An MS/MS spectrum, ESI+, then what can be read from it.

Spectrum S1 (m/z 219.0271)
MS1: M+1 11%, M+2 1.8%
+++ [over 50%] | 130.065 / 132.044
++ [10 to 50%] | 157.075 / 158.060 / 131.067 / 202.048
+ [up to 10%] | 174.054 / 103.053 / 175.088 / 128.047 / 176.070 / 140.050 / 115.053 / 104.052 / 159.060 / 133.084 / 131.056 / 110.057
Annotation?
Tentative composition C7H8KN4O2+. Another ion of the same compound would help confirm this. Much of the strong signal is not assigned to this ion. Elutes at 1.7 min. CE 15.

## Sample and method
Instrument: Waters SYNAPT G2-S
